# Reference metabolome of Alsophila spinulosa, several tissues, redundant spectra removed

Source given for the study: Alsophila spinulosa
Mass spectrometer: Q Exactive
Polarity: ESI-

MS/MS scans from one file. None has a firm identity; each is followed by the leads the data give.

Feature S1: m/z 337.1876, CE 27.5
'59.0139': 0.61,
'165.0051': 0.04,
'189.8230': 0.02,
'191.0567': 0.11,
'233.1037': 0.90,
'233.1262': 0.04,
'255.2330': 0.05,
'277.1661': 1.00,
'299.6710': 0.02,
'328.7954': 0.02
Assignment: Precursor loses C2H4O2 to 277.1661. Low-mass fragments fit 59.0139 C2H3O2-. Formula candidates: C15H29O8- 0.25; C16H33O3S2- 0.17.

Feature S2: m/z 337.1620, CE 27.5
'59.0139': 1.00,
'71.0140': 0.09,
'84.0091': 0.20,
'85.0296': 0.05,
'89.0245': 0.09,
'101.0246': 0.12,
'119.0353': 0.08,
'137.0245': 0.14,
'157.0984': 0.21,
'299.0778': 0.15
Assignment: Precursor loses C6H12O6 to 157.0984. Low-mass fragments fit 157.0984 C7H13N2O2-, 119.0353 C4H7O4-, 101.0246 C4H5O3-, 89.0245 C3H5O3-, 85.0296 C4H5O2-, 84.0091 C3H2NO2-, 71.0140 C3H3O2-, 59.0139 C2H3O2-. Formula candidates: C13H25N2O8- 0.45; C14H29N2O3S2- 0.08.

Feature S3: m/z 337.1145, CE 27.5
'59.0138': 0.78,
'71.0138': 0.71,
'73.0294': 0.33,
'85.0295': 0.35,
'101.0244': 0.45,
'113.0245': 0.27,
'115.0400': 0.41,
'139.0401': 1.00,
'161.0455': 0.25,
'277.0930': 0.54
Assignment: Tentative composition C13H21O10-.
Peaks: 277.0930 = C11H17O8- (loss of C2H4O2); 161.0455 = C6H9O5-; 139.0401 = C7H7O3-; 115.0400 = C5H7O3-; 113.0245 = C5H5O3-; 101.0244 = C4H5O3-; 85.0295 = C4H5O2-; 73.0294 = C3H5O2-; 71.0138 = C3H3O2-; 59.0138 = C2H3O2-

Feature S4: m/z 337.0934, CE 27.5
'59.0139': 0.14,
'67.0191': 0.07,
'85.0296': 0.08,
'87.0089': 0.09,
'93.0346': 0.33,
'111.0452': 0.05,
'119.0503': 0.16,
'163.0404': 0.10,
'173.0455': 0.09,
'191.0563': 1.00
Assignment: Tentatively O=C(C=Cc1ccc(O)cc1)OC1CC(O)(C(=O)O)CC(O)C1O (C16H18O8, [M-H]-). Class: Organooxygen compounds.
Ranked candidates for C16H18O8 [M-H]-: 0.60 O=C(C=Cc1ccc(O)cc1)OC1CC(O)(C(=O)O)CC(O)C1O; 0.08 O=C(C=Cc1ccc(O)cc1)OC1(C(=O)O)CC(O)C(O)C(O)C1; 0.03 4-P-Coumaroylquinic acid, O=C(C=Cc1ccc(O)cc1)OC1C(O)CC(O)(C(=O)O)CC1O; 0.29 something else
Peaks: 191.0563 = C7H11O6-; 173.0455 = C7H9O5-; 163.0404 = C9H7O3-; 119.0503 = C8H7O-; 111.0452 = C6H7O2-; 93.0346 = C6H5O-; 87.0089 = C3H3O3-; 85.0296 = C4H5O2-; 67.0191 = C4H3O-; 59.0139 = C2H3O2-

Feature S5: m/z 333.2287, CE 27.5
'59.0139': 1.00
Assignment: Tentative composition C17H33O6-.
Peaks: 59.0139 = C2H3O2-

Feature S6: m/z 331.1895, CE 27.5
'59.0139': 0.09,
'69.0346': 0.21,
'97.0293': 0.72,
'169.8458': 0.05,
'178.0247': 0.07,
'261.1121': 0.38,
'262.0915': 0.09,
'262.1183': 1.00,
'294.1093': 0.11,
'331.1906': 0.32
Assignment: Low-mass fragments fit 97.0293 C5H5O2-, 69.0346 C4H5O-, 59.0139 C2H3O2-.

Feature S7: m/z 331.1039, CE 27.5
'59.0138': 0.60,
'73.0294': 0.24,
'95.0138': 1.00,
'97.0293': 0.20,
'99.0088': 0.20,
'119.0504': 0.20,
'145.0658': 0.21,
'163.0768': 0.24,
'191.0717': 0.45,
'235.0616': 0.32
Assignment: Formula candidates: C14H19O9- 0.87. If right, neutral C14H20O9, [M-H]-. Assuming C14H19O9-: fragments: 235.0616 C12H11O5-, 191.0717 C11H11O3-, 163.0768 C10H11O2-, 145.0658 C10H9O-, 119.0504 C8H7O-, 99.0088 C4H3O3-, 97.0293 C5H5O2-, 95.0138 C5H3O2-, 73.0294 C3H5O2-, 59.0138 C2H3O2-.

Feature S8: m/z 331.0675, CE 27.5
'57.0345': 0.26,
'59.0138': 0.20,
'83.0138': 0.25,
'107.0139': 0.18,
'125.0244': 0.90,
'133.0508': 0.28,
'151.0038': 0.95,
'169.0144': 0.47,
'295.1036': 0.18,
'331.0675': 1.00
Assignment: Tentatively O=C(O)c1c(O)cc(OC2OC(CO)C(O)C(O)C2O)cc1O or a related isomer (C13H16O10, [M-H]-).
Ranked candidates for C13H16O10 [M-H]-: 0.18 O=C(O)c1c(O)cc(OC2OC(CO)C(O)C(O)C2O)cc1O; 0.05 O=C(O)c1c(O)cc(O)cc1OC1OC(CO)C(O)C(O)C1O; 0.77 something else
Peaks: 331.0675 = precursor; 169.0144 = C7H5O5-; 133.0508 = C5H9O4-; 125.0244 = C6H5O3-; 83.0138 = C4H3O2-; 59.0138 = C2H3O2-; 57.0345 = C3H5O-

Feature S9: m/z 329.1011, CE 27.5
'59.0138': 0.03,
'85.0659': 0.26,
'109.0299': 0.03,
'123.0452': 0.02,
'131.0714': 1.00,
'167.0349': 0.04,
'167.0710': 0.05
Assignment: Formula candidates: C11H22O9P- 0.70. Assuming C11H22O9P-: main product ions: 167.0710 C9H11O3-, 131.0714 C6H11O3-, 85.0659 C5H9O-.

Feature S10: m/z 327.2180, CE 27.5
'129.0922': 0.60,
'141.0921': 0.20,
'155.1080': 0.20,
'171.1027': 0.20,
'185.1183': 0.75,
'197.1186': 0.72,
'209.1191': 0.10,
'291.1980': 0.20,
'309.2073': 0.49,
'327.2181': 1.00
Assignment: Tentatively the lipid FA 18:2;O3 (C18H32O5, [M-H]-).
Peaks: 327.2181 = precursor; 309.2073 = C18H29O4- (loss of H2O); 209.1191 = C12H17O3-; 197.1186 = C11H17O3-; 185.1183 = C10H17O3-; 171.1027 = C9H15O3-; 155.1080 = C9H15O2-; 141.0921 = C8H13O2-; 129.0922 = C7H13O2-

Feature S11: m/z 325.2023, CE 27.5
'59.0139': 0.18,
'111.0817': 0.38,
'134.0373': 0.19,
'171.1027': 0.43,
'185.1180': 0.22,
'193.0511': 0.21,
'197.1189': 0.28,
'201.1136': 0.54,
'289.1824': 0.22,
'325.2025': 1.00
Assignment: Tentatively the lipid FA 18:3;O3 (C18H30O5, [M-H]-).
Peaks: 325.2025 = precursor; 201.1136 = C10H17O4-; 197.1189 = C11H17O3-; 185.1180 = C10H17O3-; 171.1027 = C9H15O3-; 134.0373 = C8H6O2-•; 111.0817 = C7H11O-; 59.0139 = C2H3O2-

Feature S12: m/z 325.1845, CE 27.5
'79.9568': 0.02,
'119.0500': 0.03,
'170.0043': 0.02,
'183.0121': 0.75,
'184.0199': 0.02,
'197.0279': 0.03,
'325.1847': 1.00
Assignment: Tentatively 4-dodecan-6-ylbenzenesulfonic acid, CCCCCCC(CCCCC)c1ccc(S(=O)(=O)O)cc1 or a related isomer (C18H30O3S, [M-H]-). Class: Benzene and substituted derivatives.
Ranked candidates for C18H30O3S [M-H]-: 0.30 4-dodecan-3-ylbenzenesulfonic acid, CCCCCCCCCC(CC)c1ccc(S(=O)(=O)O)cc1; 0.09 4-dodecan-2-ylbenzenesulfonic acid, CCCCCCCCCCC(C)c1ccc(S(=O)(=O)O)cc1; 0.03 4-dodecan-6-ylbenzenesulfonic acid, CCCCCCC(CCCCC)c1ccc(S(=O)(=O)O)cc1; 0.03 4-(4,6,8-trimethylnonan-3-yl)benzenesulfonic acid, CCC(c1ccc(S(=O)(=O)O)cc1)C(C)CC(C)CC(C)C; 0.55 something else
Peaks: 325.1847 = precursor; 183.0121 = C8H7O3S-; 119.0500 = C8H7O-

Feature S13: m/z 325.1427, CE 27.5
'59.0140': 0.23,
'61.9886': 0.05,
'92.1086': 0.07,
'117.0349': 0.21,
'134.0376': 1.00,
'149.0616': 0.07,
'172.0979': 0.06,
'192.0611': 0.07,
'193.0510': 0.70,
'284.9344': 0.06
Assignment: Low-mass fragments fit 172.0979 C8H14NO3-, 59.0140 C2H3O2-. Formula candidates: C13H26O7P- 0.35.

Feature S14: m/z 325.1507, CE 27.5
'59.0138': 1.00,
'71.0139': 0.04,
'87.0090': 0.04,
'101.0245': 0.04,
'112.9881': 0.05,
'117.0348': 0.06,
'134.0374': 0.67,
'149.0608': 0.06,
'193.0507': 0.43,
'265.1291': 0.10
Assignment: Tentative composition C13H25O9-.
Peaks: 265.1291 = C11H21O7- (loss of C2H4O2); 193.0507 = C10H9O4-; 149.0608 = C9H9O2-; 134.0374 = C8H6O2-•; 117.0348 = C8H5O-; 112.9881 = C4HO4-; 101.0245 = C4H5O3-; 71.0139 = C3H3O2-; 59.0138 = C2H3O2-

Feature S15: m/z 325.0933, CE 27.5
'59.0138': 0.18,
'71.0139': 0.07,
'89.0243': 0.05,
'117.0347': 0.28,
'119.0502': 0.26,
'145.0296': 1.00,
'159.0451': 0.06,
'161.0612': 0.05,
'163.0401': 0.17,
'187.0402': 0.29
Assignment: Tentatively O=C(C=Cc1ccc(O)cc1)OC1C(O)OC(CO)C(O)C1O or a related isomer (C15H18O8, [M-H]-). Class: Cinnamic acids and derivatives.
Ranked candidates for C15H18O8 [M-H]-: 0.22 O=C(C=Cc1ccc(O)cc1)OC1C(O)OC(CO)C(O)C1O; 0.03 O=C(C=Cc1ccc(O)cc1)OC1C(CO)OC(O)C(O)C1O; 0.75 something else
Peaks: 187.0402 = C11H7O3-; 163.0401 = C9H7O3-; 161.0612 = C10H9O2-; 159.0451 = C10H7O2-; 145.0296 = C9H5O2-; 119.0502 = C8H7O-; 117.0347 = C8H5O-; 89.0243 = C3H5O3-; 71.0139 = C3H3O2-; 59.0138 = C2H3O2-

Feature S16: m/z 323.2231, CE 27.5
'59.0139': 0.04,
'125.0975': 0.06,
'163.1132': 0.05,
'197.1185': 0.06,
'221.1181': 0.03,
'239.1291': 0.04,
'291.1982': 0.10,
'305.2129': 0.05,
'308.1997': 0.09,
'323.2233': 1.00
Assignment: Ion C19H31O4-, likely [M-H]- of C19H32O4; structure open.
Peaks: 323.2233 = precursor; 308.1997 = C18H28O4-•; 305.2129 = C19H29O3- (loss of H2O); 239.1291 = C13H19O4- (loss of C6H12); 221.1181 = C13H17O3-; 197.1185 = C11H17O3-; 163.1132 = C11H15O-; 125.0975 = C8H13O-; 59.0139 = C2H3O2-

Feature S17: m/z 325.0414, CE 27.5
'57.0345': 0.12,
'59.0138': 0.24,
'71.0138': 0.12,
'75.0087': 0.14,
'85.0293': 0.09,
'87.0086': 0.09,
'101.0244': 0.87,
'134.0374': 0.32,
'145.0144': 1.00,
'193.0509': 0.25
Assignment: Tentative composition C10H13O12-.
Peaks: 145.0144 = C5H5O5-; 134.0374 = C8H6O2-•; 101.0244 = C4H5O3-; 87.0086 = C3H3O3-; 85.0293 = C4H5O2-; 75.0087 = C2H3O3-; 71.0138 = C3H3O2-; 59.0138 = C2H3O2-; 57.0345 = C3H5O-

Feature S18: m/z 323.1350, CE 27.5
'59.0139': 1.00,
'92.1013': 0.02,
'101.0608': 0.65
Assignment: Ion C13H23O9-, likely [M+CH3COO]- of C11H20O7; structure open.
Peaks: 101.0608 = C5H9O2-; 59.0139 = C2H3O2-

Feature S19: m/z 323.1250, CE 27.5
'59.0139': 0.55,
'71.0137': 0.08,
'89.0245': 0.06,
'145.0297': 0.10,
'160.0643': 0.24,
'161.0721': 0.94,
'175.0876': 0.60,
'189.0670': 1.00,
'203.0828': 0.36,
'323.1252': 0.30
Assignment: [M-H]- of C15H20N2O6, probably Quinoxalinedione + 2Methyl +, Cc1cc2[nH]c(=O)c(=O)n(CC(O)C(O)C(O)CO)c2cc1C. Class: Diazanaphthalenes.
Ranked candidates for C15H20N2O6 [M-H]-: 0.83 Quinoxalinedione + 2Methyl +, Cc1cc2[nH]c(=O)c(=O)n(CC(O)C(O)C(O)CO)c2cc1C; 0.17 something else
Peaks: 323.1252 = precursor; 203.0828 = C11H11N2O2- (piece *Cn1c(=O)c(=O)[nH]c2cc(C)c(C)cc21); 189.0670 = C10H9N2O2- (piece *n1c(=O)c(=O)[nH]c2cc(C)c(C)cc21); 175.0876 = C10H11N2O-; 161.0721 = C9H9N2O-; 160.0643 = C9H8N2O-•; 145.0297 = C9H5O2-; 89.0245 = C3H5O3-; 71.0137 = C3H3O2-; 59.0139 = C2H3O2-

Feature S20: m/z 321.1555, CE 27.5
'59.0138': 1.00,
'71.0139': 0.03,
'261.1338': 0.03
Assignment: Ion C14H25O8-, likely [M-H]- of C14H26O8; structure open.
Peaks: 59.0138 = C2H3O2-

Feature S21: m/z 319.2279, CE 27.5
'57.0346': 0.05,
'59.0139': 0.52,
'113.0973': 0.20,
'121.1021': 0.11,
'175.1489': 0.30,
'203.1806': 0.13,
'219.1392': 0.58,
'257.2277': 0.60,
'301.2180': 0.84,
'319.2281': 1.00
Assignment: Tentatively the lipid FA 20:4;O (C20H32O3, [M-H]-).
Peaks: 319.2281 = precursor; 301.2180 = C20H29O2- (loss of H2O); 257.2277 = C19H29- (loss of CH2O3); 219.1392 = C14H19O2-; 203.1806 = C15H23-; 175.1489 = C13H19-; 121.1021 = C9H13-; 113.0973 = C7H13O-; 59.0139 = C2H3O2-; 57.0346 = C3H5O-

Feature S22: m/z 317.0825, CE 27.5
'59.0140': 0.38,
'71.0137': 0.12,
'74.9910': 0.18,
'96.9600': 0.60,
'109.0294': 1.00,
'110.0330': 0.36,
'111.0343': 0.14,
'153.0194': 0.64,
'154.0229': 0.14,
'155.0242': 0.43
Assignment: Low-mass fragments fit 109.0294 C6H5O2-, 71.0137 C3H3O2-, 59.0140 C2H3O2-.

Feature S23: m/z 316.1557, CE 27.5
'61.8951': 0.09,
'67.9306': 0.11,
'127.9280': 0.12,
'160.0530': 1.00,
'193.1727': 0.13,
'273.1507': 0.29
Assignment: Tentatively Spirotetramat BYI08330-ketohydroxy, COC1CCC2(CC1)NC(=O)C(O)(c1cc(C)ccc1C)C2=O (C18H23NO4, [M-H]-).
Ranked candidates for C18H23NO4 [M-H]-: 0.57 Spirotetramat BYI08330-ketohydroxy, COC1CCC2(CC1)NC(=O)C(O)(c1cc(C)ccc1C)C2=O; 0.43 something else
Peaks: 273.1507 = C17H21O3- (loss of HNCO); 160.0530 = C10H8O2-•

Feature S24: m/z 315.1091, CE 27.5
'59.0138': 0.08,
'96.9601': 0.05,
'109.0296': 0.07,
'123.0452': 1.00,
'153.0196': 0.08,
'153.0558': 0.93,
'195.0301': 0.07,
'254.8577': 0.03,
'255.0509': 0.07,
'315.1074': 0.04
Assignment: Tentatively Cimidahurinine, OCCc1ccc(O)c(OC2OC(CO)C(O)C(O)C2O)c1 or a related isomer (C14H20O8, [M-H]-). Class: Organooxygen compounds.
Ranked candidates for C14H20O8 [M-H]-: 0.10 2-Hydroxy-4-(2-hydroxyethyl)phenyl-beta-D-glucopyranoside, OCCc1ccc(OC2OC(CO)C(O)C(O)C2O)c(O)c1; 0.05 Cimidahurinine, OCCc1ccc(O)c(OC2OC(CO)C(O)C(O)C2O)c1; 0.85 something else
Peaks: 315.1074 = precursor; 255.0509 = C11H11O7- (loss of C3H8O); 195.0301 = C9H7O5-; 153.0558 = C8H9O3-; 153.0196 = C7H5O4-; 123.0452 = C7H7O2-; 109.0296 = C6H5O2-; 59.0138 = C2H3O2-

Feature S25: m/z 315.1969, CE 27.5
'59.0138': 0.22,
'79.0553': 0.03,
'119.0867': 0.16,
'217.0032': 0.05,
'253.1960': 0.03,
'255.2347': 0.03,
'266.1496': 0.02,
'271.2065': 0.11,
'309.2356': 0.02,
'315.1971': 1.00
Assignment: Tentatively 15-deoxy-PGJ2, CCCCCC=CC=C1C(=O)C=CC1CC=CCCCC(=O)O or a related isomer (C20H28O3, [M-H]-). Class: Fatty Acyls.
Ranked candidates for C20H28O3 [M-H]-: 0.47 15-deoxy-PGJ2, CCCCCC=CC=C1C(=O)C=CC1CC=CCCCC(=O)O; 0.06 CCC=CCCCC=C1C(=O)C=CC1CC=CCCCC(=O)O; 0.47 something else
Peaks: 315.1971 = precursor; 271.2065 = C19H27O- (loss of CO2); 253.1960 = C19H25- (loss of CH2O3); 119.0867 = C9H11-; 79.0553 = C6H7-; 59.0138 = C2H3O2-

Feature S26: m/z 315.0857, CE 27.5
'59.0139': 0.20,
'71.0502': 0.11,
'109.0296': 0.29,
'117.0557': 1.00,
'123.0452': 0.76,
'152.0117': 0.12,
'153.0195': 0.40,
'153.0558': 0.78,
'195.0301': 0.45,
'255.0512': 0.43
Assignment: Low-mass fragments fit 153.0558 C8H9O3-, 123.0452 C7H7O2-, 117.0557 C5H9O3-, 109.0296 C6H5O2-, 71.0502 C4H7O-, 59.0139 C2H3O2-. Formula candidates: C10H20O9P- 0.43.

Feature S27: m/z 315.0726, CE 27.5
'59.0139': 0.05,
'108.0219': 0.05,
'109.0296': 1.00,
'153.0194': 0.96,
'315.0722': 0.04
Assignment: Tentatively 2,3-dihydroxybenzoic acid 3-O-glucoside, O=C(O)c1cccc(OC2OC(CO)C(O)C(O)C2O)c1O or a related isomer (C13H16O9, [M-H]-). Class: Organooxygen compounds.
Ranked candidates for C13H16O9 [M-H]-: 0.18 2,3-dihydroxybenzoic acid 3-O-glucoside, O=C(O)c1cccc(OC2OC(CO)C(O)C(O)C2O)c1O; 0.09 Protocatechuic acid 3-glucoside, O=C(O)c1ccc(O)c(OC2OC(CO)C(O)C(O)C2O)c1; 0.06 Protocatechuic acid 4-O-beta-glucoside, O=C(O)c1ccc(OC2OC(CO)C(O)C(O)C2O)c(O)c1; 0.67 something else
Peaks: 315.0722 = precursor; 153.0194 = C7H5O4-; 109.0296 = C6H5O2-; 59.0139 = C2H3O2-

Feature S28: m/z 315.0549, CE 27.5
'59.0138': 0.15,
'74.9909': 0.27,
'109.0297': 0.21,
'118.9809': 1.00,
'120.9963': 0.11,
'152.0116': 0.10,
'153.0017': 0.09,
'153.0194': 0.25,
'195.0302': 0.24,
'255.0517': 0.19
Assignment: Formula candidates: C13H15O7S- 0.66. If right, neutral C13H16O7S, [M-H]-. Assuming C13H15O7S-: fragments: 255.0517 C11H11O7-, 195.0302 C9H7O5-, 153.0194 C7H5O4-, 153.0017 C7H5O2S-, 120.9963 C3H5O3S-, 118.9809 C3H3O3S-, 109.0297 C6H5O2-, 74.9909 C2H3OS-, 59.0138 C2H3O2-.

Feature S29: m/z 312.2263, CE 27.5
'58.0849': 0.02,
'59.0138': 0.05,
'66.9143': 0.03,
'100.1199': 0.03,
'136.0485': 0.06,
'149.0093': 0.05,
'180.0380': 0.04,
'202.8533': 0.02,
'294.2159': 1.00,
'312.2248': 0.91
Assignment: Precursor loses H2O to 294.2159. Low-mass fragments fit 59.0138 C2H3O2-.

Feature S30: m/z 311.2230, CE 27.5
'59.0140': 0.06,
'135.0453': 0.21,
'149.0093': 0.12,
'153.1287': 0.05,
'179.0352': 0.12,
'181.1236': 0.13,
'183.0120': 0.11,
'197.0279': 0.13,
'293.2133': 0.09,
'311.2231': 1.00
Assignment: Ion C18H31O4-, likely [M-H]- of C18H32O4; structure open.
Peaks: 311.2231 = precursor; 293.2133 = C18H29O3- (loss of H2O); 181.1236 = C11H17O2-; 153.1287 = C10H17O-; 135.0453 = C8H7O2-; 59.0140 = C2H3O2-

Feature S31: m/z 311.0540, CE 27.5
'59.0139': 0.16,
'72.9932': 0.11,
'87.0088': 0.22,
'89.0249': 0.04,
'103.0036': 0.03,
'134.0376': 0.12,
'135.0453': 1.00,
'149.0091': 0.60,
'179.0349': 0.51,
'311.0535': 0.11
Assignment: Formula candidates: C10H16O9P- 0.64. If right, neutral C10H17O9P, [M-H]-. Assuming C10H16O9P-: assigned ions: 179.0349 C9H7O4-, 149.0091 C4H5O6-, 135.0453 C8H7O2-, 87.0088 C3H3O3-, 72.9932 C2HO3-, 59.0139 C2H3O2-.

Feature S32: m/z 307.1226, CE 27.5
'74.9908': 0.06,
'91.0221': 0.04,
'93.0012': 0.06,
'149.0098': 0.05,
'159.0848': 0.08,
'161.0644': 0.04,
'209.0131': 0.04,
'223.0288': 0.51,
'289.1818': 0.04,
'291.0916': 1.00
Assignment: Formula candidates: C13H23O6S- 0.54. Assuming C13H23O6S-: assigned ions: 291.0916 C12H19O6S-, 223.0288 C7H11O6S-, 209.0131 C6H9O6S-, 159.0848 C8H15OS-, 149.0098 C4H5O6-, 93.0012 C2H5O2S-, 74.9908 C2H3OS-.

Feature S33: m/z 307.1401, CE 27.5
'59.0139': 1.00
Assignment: Ion C13H23O8-, likely [M-H]- of C13H24O8; structure open.
Peaks: 59.0139 = C2H3O2-

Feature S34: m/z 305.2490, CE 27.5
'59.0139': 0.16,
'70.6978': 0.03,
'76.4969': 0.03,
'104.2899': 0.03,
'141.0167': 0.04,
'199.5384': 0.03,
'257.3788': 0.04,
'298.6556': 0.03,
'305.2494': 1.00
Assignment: Tentative composition C20H33O2-.
